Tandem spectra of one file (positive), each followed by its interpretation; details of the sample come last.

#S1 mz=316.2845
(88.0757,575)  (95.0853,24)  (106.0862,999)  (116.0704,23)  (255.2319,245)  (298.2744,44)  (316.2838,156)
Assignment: Likely N,N-bis(2-hydroxyethyl)tetradecanamide, CCCCCCCCCCCCCC(=O)N(CCO)CCO or a close isomer (C18H37NO3, [M+H]+). Class: Fatty Acyls. Observed at 5.9 min.
Chance of each structure for C18H37NO3 [M+H]+: N,N-bis(2-hydroxyethyl)tetradecanamide, CCCCCCCCCCCCCC(=O)N(CCO)CCO, p=0.73 | something else, p=0.27
Assigned peaks: 88.0757 C4H10NO+ | 106.0862 C4H12NO2+ | 255.2319 C16H31O2+ | 298.2744 C18H36NO2+ | 316.2838 C18H38NO3+ precursor

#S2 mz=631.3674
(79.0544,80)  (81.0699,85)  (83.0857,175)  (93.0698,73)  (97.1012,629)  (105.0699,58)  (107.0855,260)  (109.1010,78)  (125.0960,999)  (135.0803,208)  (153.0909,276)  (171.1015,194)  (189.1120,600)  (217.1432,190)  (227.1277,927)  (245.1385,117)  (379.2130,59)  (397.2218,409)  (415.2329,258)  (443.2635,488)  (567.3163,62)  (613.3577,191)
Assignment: Ion C32H55O12+, likely [M+H]+ of C32H54O12; structure open. Observed at 6.0 min.
Assigned peaks: 79.0544 C6H7+ | 81.0699 C6H9+ | 83.0857 C6H11+ | 93.0698 C7H9+ | 97.1012 C7H13+ | 105.0699 C8H9+ | 107.0855 C8H11+ | 109.1010 C8H13+ | 153.0909 C9H13O2+ | 171.1015 C9H15O3+ | 189.1120 C9H17O4+ | 217.1432 C11H21O4+ | 227.1277 C12H19O4+ | 245.1385 C12H21O5+ | 397.2218 C21H33O7+ | 415.2329 C21H35O8+ | 443.2635 C23H39O8+ | 567.3163 C30H47O10+ | 613.3577 C32H53O11+

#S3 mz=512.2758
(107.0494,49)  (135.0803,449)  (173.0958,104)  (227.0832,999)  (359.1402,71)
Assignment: Ion C27H43ClNO6+, likely [M+NH4]+ of C27H39ClO6; structure open. Class: Benzene and substituted derivatives. Observed at 6.0 min.
Chance of each structure for C27H39ClO6 [M+NH4]+: CCCCOCCOCC(O)COc1ccc(C(C)(C)c2ccc(OCC(O)CCl)cc2)cc1 (in silico), p=0.19 | something else, p=0.81
Assigned peaks: 107.0494 C7H7O+ | 173.0958 C12H13O+ | 227.0832 C12H16ClO2+

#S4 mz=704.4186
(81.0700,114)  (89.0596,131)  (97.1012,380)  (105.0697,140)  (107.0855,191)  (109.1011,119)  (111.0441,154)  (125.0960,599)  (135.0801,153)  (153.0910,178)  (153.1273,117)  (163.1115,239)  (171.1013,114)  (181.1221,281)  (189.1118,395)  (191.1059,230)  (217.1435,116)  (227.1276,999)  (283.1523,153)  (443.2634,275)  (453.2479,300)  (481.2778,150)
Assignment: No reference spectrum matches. Formula candidates: C35H62NO13+ (96% of fragment height). Low-mass fragments fit 171.1013 C9H15O3+, 163.1115 C11H15O+, 153.1273 C10H17O+, 111.0441 C6H7O2+, 109.1011 C8H13+, 107.0855 C8H11+, 105.0697 C8H9+, 97.1012 C7H13+, 89.0596 C4H9O2+, 81.0700 C6H9+. Observed at 6.0 min.

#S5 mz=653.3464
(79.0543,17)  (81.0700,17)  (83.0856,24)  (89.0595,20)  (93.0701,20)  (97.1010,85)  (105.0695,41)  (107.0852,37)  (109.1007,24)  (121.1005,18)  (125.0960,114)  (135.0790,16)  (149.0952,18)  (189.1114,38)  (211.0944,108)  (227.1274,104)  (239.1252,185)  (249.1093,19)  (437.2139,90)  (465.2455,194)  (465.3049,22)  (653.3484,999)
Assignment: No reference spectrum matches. No confident formula. Low-mass fragments fit 109.1007 C8H13+, 107.0852 C8H11+, 105.0695 C8H9+, 97.1010 C7H13+, 93.0701 C7H9+, 89.0595 C4H9O2+, 83.0856 C6H11+, 81.0700 C6H9+, 79.0543 C6H7+. Observed at 6.0 min.

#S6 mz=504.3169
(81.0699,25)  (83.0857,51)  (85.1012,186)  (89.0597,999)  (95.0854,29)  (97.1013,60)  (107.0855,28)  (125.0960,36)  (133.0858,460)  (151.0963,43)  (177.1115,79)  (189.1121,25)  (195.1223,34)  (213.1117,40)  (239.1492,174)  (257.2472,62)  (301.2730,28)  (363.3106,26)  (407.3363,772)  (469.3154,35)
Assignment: Likely C12-alkyl-5-ethoxy-sulfate, CCCCCCCCCCCCOCCOCCOCCOCCOCCOS(=O)(=O)O or a close isomer (C22H46O9S, [M+NH4]+). Class: Organic sulfuric acids and derivatives. Observed at 6.0 min.
Chance of each structure for C22H46O9S [M+NH4]+: C12-alkyl-5-ethoxy-sulfate, CCCCCCCCCCCCOCCOCCOCCOCCOCCOS(=O)(=O)O, p=0.74 | something else, p=0.26
Assigned peaks: 83.0857 C6H11+ | 85.1012 C6H13+ | 89.0597 C4H9O2+ | 97.1013 C7H13+ | 133.0858 C6H13O3+ | 151.0963 C6H15O4+ | 177.1115 C8H17O4+ | 239.1492 C10H23O6+ | 257.2472 C16H33O2+ | 407.3363 C22H47O6+

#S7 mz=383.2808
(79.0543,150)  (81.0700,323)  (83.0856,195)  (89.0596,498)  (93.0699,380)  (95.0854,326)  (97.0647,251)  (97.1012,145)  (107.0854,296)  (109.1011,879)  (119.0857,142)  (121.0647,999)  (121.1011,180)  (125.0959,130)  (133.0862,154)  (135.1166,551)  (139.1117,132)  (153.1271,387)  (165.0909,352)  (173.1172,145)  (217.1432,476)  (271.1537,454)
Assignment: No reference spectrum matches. No confident formula. Low-mass fragments fit 173.1172 C9H17O3+, 153.1271 C10H17O+, 139.1117 C9H15O+, 135.1166 C10H15+, 133.0862 C6H13O3+, 121.0647 C8H9O+, 119.0857 C9H11+, 109.1011 C8H13+, 107.0854 C8H11+, 97.1012 C7H13+, 97.0647 C6H9O+, 95.0854 C7H11+, 93.0699 C7H9+, 89.0596 C4H9O2+, 83.0856 C6H11+, 81.0700 C6H9+, 79.0543 C6H7+. Commonly read as 133.0862 (polyethylene glycol unit), 89.0596 (polyethylene glycol unit), though other structures fit. Observed at 6.0 min.

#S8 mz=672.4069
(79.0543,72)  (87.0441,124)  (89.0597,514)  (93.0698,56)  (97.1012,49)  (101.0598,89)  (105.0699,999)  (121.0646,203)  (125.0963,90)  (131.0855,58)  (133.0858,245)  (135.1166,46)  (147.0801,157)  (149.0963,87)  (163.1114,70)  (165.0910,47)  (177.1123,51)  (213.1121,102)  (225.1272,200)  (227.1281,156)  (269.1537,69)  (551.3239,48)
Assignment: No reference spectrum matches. Formula candidates: C36H59NNaO9+ (100% of fragment height). Low-mass fragments fit 163.1114 C11H15O+, 149.0963 C10H13O+, 133.0858 C6H13O3+, 131.0855 C10H11+, 121.0646 C8H9O+, 105.0699 C8H9+, 101.0598 C5H9O2+, 93.0698 C7H9+, 89.0597 C4H9O2+, 87.0441 C4H7O2+, 79.0543 C6H7+. Commonly read as 133.0858 (polyethylene glycol unit), 89.0597 (polyethylene glycol unit), though other structures fit. Observed at 6.2 min.

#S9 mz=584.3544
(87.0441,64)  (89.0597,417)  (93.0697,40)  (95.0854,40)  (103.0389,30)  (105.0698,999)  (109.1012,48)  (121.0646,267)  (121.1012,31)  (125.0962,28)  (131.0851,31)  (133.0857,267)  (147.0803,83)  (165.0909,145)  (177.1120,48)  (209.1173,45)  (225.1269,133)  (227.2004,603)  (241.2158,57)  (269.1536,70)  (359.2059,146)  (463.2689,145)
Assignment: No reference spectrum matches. No confident formula. Low-mass fragments fit 133.0857 C6H13O3+, 121.0646 C8H9O+, 105.0698 C8H9+, 89.0597 C4H9O2+, 87.0441 C4H7O2+. Commonly read as 133.0857 (polyethylene glycol unit), 89.0597 (polyethylene glycol unit), though other structures fit. Observed at 6.2 min.

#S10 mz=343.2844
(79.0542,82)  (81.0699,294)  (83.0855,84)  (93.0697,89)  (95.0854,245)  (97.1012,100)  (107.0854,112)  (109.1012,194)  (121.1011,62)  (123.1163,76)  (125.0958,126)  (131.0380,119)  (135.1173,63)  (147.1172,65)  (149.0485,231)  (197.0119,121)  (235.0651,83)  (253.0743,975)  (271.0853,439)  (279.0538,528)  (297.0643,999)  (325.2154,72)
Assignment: Ion formula probably C20H39O4+. Some main peaks are unassigned, so the spectrum may be mixed. Observed at 6.2 min.

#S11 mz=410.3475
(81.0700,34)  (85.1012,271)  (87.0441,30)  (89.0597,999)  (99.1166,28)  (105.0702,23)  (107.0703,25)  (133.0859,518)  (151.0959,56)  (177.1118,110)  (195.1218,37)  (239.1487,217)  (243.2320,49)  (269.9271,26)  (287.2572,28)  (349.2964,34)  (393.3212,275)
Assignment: Tentatively 2-[2-[2-[2-(2-undecoxyethoxy)ethoxy]ethoxy]ethoxy]ethanol, CCCCCCCCCCCOCCOCCOCCOCCOCCO or a related isomer (C21H44O6, [M+NH4]+). Class: Organooxygen compounds. Observed at 6.3 min.
Chance of each structure for C21H44O6 [M+NH4]+: 2-[2-[2-[2-(2-undecoxyethoxy)ethoxy]ethoxy]ethoxy]ethanol, CCCCCCCCCCCOCCOCCOCCOCCOCCO, p=0.66 | CC(C)CCCCCCCCOCCOCCOCCOCCOCCO, p=0.05 | something else, p=0.29
Assigned peaks: 85.1012 C6H13+ | 151.0959 C6H15O4+ | 239.1487 C10H23O6+ | 393.3212 C21H45O6+

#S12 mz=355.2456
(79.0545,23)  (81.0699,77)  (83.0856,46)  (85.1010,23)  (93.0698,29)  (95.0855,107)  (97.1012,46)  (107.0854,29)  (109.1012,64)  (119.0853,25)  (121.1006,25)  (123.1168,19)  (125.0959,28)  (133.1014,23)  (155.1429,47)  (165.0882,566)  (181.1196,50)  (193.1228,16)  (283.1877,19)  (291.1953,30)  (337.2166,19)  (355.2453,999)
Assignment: Ion formula probably C18H36NaO5+. Another ion of the same compound would help confirm this. Observed at 6.3 min.
Assigned peaks: 79.0545 C6H7+ | 81.0699 C6H9+ | 83.0856 C6H11+ | 93.0698 C7H9+ | 95.0855 C7H11+ | 97.1012 C7H13+ | 107.0854 C8H11+ | 109.1012 C8H13+ | 119.0853 C9H11+ | 133.1014 C10H13+ | 155.1429 C10H19O+ | 165.0882 C8H14NaO2+ | 181.1196 C9H18NaO2+ | 355.2453 C18H36NaO5+ precursor

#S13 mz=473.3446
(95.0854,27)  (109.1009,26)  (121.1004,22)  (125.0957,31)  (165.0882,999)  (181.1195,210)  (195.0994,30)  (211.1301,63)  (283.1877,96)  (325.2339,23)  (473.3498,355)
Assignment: Ion C24H50NaO7+, likely [M+Na]+ of C24H50O7; structure open. Class: Organooxygen compounds. Another ion of the same compound would help confirm this. Observed at 6.3 min.
Assigned peaks: 181.1195 C9H18NaO2+ | 211.1301 C10H20NaO3+ | 283.1877 C14H28NaO4+ | 473.3498 C24H50NaO7+ precursor

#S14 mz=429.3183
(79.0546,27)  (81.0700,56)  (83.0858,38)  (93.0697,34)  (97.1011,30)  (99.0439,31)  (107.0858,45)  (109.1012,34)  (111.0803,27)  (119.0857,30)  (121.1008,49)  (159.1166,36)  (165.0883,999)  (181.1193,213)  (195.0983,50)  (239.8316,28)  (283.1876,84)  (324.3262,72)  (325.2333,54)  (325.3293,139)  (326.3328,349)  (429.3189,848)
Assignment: Tentatively Laureth-5, CCCCCCCCCCCCOCCOCCOCCOCCOCCO or a related isomer (C22H46O6, [M+Na]+). Another ion of the same compound would help confirm this. Observed at 6.3 min.
Assigned peaks: 81.0700 C6H9+ | 107.0858 C8H11+ | 181.1193 C9H18NaO2+ | 283.1876 C14H28NaO4+ | 429.3189 C22H46NaO6+ precursor

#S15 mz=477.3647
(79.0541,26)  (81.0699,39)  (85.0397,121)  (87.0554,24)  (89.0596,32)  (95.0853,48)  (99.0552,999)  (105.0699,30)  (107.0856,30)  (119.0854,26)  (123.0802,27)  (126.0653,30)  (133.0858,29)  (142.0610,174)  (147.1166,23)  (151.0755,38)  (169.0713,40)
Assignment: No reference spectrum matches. No confident formula. Low-mass fragments fit 142.0610 C5H8N3O2+, 99.0552 C4H7N2O+, 85.0397 C3H5N2O+. Observed at 6.7 min.

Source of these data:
Species named by the depositors: Homo sapiens
Acquired on: Q Exactive
Preparation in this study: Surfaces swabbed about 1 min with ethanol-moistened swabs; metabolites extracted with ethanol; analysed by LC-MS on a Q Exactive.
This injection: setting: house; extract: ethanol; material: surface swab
Study: Homechem LCMS data
Keywords: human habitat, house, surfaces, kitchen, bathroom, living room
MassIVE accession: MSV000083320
